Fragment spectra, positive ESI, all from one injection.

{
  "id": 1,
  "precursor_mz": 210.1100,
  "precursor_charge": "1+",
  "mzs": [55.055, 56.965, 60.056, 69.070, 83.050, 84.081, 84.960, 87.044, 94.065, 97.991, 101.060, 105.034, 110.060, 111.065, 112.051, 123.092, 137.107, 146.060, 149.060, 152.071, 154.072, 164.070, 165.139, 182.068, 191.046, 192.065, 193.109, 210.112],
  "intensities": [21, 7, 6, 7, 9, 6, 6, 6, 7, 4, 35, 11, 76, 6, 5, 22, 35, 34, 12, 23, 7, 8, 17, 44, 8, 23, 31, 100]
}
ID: Fragments with one fitting formula: 137.107 C8H13N2+, 87.044 C4H7O2+, 84.081 C5H10N+, 69.070 C5H9+, 55.055 C4H7+. Formula: undetermined. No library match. RT 0.6 min.

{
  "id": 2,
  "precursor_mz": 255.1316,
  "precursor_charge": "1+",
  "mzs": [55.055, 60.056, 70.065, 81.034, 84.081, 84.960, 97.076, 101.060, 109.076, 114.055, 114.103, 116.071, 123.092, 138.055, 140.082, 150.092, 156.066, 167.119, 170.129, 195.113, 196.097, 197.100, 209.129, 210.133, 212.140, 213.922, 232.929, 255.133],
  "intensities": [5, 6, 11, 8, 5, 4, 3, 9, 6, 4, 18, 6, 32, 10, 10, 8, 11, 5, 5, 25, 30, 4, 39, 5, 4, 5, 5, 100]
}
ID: C10H20N2NaO4+; most likely C10H20N2O4 as [M+Na]+. No structure assigned. This ion alone may not settle the call. Estimated probability 0.89. RT 0.6 min.
Assigned peaks: m/z 255.133 precursor | m/z 196.097 C10H14NO3+ (H6NNaO lost) | m/z 195.113 C10H15N2O2+ (H5NaO2 lost) | m/z 167.119 C9H15N2O+ (CH5NaO3 lost) | m/z 156.066 C7H10NO3+ (C3H10NNaO lost) | m/z 150.092 C9H12NO+ | m/z 138.055 C7H8NO2+ | m/z 123.092 C7H11N2+ | m/z 116.071 C5H10NO2+ | m/z 114.055 C5H8NO2+ | m/z 109.076 C6H9N2+ | m/z 101.060 C5H9O2+ | m/z 97.076 C5H9N2+ | m/z 84.081 C5H10N+ | m/z 81.034 C5H5O+ | m/z 70.065 C4H8N+ | m/z 55.055 C4H7+

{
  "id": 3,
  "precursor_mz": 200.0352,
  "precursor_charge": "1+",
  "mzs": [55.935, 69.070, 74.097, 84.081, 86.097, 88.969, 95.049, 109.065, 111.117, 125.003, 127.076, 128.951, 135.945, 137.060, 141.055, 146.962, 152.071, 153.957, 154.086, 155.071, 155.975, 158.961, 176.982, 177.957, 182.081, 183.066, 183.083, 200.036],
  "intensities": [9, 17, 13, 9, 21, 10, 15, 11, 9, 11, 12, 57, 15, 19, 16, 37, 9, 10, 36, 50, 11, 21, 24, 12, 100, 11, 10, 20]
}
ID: Likely iron adduct ion: FeC5H12N4O+. This scan alone may not settle the call. Estimated probability 0.94. RT 0.6 min.

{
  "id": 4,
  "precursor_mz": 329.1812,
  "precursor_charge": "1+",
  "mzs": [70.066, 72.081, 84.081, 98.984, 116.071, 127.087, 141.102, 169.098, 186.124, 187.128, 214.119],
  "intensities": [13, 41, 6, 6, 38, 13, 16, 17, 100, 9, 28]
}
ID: [M+H]+ of C14H24N4O5; a weak lead is Asn-Val-Pro, CC(C)C(NC(=O)C(N)CC(N)=O)C(=O)N1CCCC1C(=O)O or something close to it. Estimated probability 0.61. RT 0.6 min.
Assigned peaks: m/z 214.119 C9H16N3O3+ | m/z 186.124 C8H16N3O2+ | m/z 169.098 C8H13N2O2+ | m/z 141.102 C7H13N2O+ | m/z 127.087 C6H11N2O+ | m/z 116.071 C5H10NO2+ | m/z 84.081 C5H10N+ | m/z 72.081 C4H10N+ | m/z 70.066 C4H8N+
Chance of each structure for C14H24N4O5 [M+H]+: Asn-Val-Pro, CC(C)C(NC(=O)C(N)CC(N)=O)C(=O)N1CCCC1C(=O)O 61% | something else 39%

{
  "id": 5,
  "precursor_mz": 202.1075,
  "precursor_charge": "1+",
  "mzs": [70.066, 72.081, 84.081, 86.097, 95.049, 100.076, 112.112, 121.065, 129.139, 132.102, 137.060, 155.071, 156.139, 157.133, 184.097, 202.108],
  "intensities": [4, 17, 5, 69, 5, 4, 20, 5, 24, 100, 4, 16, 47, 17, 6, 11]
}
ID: C9H16NO4+; most likely C9H15NO4 as [M+H]+. No structure assigned. Estimated probability 0.72. RT 0.6 min.
Assigned peaks: m/z 202.108 precursor | m/z 184.097 C9H14NO3+ (H2O lost) | m/z 155.071 C8H11O3+ (CH5NO lost) | m/z 137.060 C8H9O2+ (CH7NO2 lost) | m/z 132.102 C6H14NO2+ (C3H2O2 lost) | m/z 121.065 C8H9O+ (CH7NO3 lost) | m/z 112.112 C7H14N+ (C2H2O4 lost) | m/z 100.076 C5H10NO+ | m/z 95.049 C6H7O+ | m/z 86.097 C5H12N+ | m/z 84.081 C5H10N+ | m/z 72.081 C4H10N+ | m/z 70.066 C4H8N+

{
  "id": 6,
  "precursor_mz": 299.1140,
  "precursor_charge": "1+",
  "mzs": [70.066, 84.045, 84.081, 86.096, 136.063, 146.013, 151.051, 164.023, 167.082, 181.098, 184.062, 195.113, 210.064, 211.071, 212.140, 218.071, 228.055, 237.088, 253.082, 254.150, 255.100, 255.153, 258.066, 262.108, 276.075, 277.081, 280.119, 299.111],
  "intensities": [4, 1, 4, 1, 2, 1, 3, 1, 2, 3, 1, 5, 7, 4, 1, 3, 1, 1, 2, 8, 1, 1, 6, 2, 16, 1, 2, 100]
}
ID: Fragments with one fitting formula: 86.096 C5H12N+, 84.081 C5H10N+, 84.045 C4H6NO+, 70.066 C4H8N+. Often a marker: 84.081 (lysine or pipecolate immonium), 70.066 (proline immonium); isomers are possible. Formula: undetermined. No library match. RT 0.6 min.

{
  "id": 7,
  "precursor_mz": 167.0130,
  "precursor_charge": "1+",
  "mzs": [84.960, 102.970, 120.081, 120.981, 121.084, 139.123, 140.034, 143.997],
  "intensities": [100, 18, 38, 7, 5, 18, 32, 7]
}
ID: Likely calcium adduct ion: CaC5H7N2O2+. Estimated probability 0.86. RT 0.6 min.

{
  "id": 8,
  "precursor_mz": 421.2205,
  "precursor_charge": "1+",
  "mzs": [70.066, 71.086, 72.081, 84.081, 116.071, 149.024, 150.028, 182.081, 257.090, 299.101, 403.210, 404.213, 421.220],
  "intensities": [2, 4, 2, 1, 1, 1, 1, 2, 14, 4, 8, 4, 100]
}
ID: Losses from the precursor: H2O to 403.210. Fragments with one fitting formula: 116.071 C5H10NO2+, 84.081 C5H10N+, 72.081 C4H10N+, 71.086 C5H11+, 70.066 C4H8N+. Often a marker: 70.066 (proline immonium); isomers are possible. Formula: undetermined. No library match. RT 0.6 min.

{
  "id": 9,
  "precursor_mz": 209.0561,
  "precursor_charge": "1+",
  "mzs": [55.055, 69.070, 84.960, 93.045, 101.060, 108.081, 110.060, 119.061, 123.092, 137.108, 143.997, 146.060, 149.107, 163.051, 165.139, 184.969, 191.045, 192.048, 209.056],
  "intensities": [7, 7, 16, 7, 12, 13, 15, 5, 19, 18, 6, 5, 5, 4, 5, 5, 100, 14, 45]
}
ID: Ion formula probably C9H9N2O4+. Estimated probability 0.53. RT 0.6 min.
Assigned peaks: m/z 209.056 precursor | m/z 191.045 C9H7N2O3+ (H2O lost) | m/z 163.051 C8H7N2O2+ (CH2O2 lost) | m/z 119.061 C7H7N2+ (C2H2O4 lost) | m/z 110.060 C6H8NO+ (C3HNO3 lost) | m/z 93.045 C5H5N2+

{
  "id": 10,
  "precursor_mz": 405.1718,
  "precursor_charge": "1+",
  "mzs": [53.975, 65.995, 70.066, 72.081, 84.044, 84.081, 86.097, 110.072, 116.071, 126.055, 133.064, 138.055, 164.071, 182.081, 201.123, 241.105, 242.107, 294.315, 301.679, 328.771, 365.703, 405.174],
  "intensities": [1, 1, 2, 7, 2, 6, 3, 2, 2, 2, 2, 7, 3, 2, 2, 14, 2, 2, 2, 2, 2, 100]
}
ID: Fragments with one fitting formula: 116.071 C5H10NO2+, 86.097 C5H12N+, 84.081 C5H10N+, 84.044 C4H6NO+, 72.081 C4H10N+, 70.066 C4H8N+. Often a marker: 86.097 (leucine or isoleucine immonium), 84.081 (lysine or pipecolate immonium); isomers are possible. Formula: undetermined. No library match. RT 0.6 min.

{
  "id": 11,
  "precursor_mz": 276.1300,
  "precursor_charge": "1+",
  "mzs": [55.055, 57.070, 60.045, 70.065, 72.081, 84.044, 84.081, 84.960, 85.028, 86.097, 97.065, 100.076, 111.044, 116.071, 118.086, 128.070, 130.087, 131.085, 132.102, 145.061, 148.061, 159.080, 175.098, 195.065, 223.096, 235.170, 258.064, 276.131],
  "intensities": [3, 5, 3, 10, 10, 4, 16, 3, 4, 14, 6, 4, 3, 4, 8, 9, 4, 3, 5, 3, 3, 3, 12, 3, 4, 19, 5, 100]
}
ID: Fragments with one fitting formula: 118.086 C5H12NO2+, 86.097 C5H12N+, 85.028 C4H5O2+, 84.044 C4H6NO+, 72.081 C4H10N+, 70.065 C4H8N+, 60.045 C2H6NO+, 57.070 C4H9+, 55.055 C4H7+. Often a marker: 86.097 (leucine or isoleucine immonium), 84.044 (glutamate or glutamine fragment), 70.065 (proline immonium); isomers are possible. Formula: undetermined. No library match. RT 0.7 min.

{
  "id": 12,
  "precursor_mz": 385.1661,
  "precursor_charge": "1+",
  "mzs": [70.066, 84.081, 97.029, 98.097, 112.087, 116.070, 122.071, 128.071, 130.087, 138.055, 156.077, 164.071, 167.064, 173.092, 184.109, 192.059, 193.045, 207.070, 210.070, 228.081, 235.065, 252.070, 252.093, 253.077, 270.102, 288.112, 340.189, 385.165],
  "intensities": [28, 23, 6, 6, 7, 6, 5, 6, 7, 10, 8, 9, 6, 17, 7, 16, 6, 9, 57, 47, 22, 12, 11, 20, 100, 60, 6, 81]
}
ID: Fragments with one fitting formula: 130.087 C6H12NO2+, 116.070 C5H10NO2+, 98.097 C6H12N+, 84.081 C5H10N+, 70.066 C4H8N+. Often a marker: 84.081 (lysine or pipecolate immonium), 70.066 (proline immonium); isomers are possible. Formula: undetermined. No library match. RT 0.7 min.

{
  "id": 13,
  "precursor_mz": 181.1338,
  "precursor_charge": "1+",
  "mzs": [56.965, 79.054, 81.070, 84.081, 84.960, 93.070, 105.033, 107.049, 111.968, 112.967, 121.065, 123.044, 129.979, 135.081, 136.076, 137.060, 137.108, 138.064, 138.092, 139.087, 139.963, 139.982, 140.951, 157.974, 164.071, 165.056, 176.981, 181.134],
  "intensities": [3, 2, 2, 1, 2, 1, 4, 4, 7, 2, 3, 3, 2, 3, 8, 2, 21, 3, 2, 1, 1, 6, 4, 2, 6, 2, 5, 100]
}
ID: Ion formula probably C10H17N2O+. RT 0.7 min.

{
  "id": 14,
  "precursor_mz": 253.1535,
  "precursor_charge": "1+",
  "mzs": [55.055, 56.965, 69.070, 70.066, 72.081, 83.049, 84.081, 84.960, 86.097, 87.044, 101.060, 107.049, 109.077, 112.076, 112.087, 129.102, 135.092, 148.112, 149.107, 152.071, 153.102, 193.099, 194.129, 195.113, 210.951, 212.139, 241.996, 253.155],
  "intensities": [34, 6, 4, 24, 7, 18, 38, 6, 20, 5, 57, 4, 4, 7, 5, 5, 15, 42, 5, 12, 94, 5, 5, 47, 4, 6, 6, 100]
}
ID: C13H21N2O3+; most likely C13H20N2O3 as [M+H]+. No structure assigned. Estimated probability 0.71. RT 0.7 min.
Assigned peaks: m/z 253.155 precursor | m/z 195.113 C10H15N2O2+ (C3H6O lost) | m/z 193.099 C10H13N2O2+ (C3H8O lost) | m/z 153.102 C8H13N2O+ | m/z 152.071 C8H10NO2+ | m/z 149.107 C9H13N2+ | m/z 148.112 C10H14N+ | m/z 135.092 C8H11N2+ | m/z 129.102 C6H13N2O+ | m/z 112.076 C6H10NO+ | m/z 109.077 C6H9N2+ | m/z 107.049 C7H7O+ | m/z 101.060 C5H9O2+ | m/z 87.044 C4H7O2+ | m/z 86.097 C5H12N+ | m/z 84.081 C5H10N+ | m/z 83.049 C5H7O+ | m/z 72.081 C4H10N+ | m/z 70.066 C4H8N+ | m/z 69.070 C5H9+ | m/z 55.055 C4H7+

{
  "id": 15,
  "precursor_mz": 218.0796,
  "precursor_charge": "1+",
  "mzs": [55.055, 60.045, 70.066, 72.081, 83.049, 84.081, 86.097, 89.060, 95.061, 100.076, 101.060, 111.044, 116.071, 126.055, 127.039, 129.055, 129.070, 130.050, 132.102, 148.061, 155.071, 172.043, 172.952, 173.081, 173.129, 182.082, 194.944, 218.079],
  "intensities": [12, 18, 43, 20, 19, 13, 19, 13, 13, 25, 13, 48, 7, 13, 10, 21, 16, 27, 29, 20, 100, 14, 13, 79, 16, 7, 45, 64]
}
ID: Ion formula probably C10H13NNaO3+. This ion alone may not settle the call. Estimated probability 0.66. RT 0.7 min.
Assigned peaks: m/z 218.079 precursor | m/z 182.082 C9H12NO3+ (CHNa lost) | m/z 173.081 C9H12NNaO+• | m/z 155.071 C8H11O3+ (C2H2NNa lost) | m/z 130.050 C5H8NO3+ (C5H5Na lost) | m/z 129.070 C10H9+ (H4NNaO3 lost) | m/z 129.055 C6H9O3+ (C4H4NNa lost) | m/z 127.039 C6H7O3+ (C4H6NNa lost) | m/z 126.055 C6H8NO2+ (C4H5NaO lost) | m/z 116.071 C5H10NO2+ | m/z 111.044 C6H7O2+ | m/z 101.060 C5H9O2+ | m/z 100.076 C5H10NO+ | m/z 89.060 C4H9O2+ | m/z 84.081 C5H10N+ | m/z 83.049 C5H7O+ | m/z 72.081 C4H10N+ | m/z 70.066 C4H8N+ | m/z 60.045 C2H6NO+ | m/z 55.055 C4H7+

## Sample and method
Source: Rattus norvegicus
Mass spectrometer: Q Exactive
Material: feces
Study: ONR RatStudy
Keywords: Sleep Deprivation
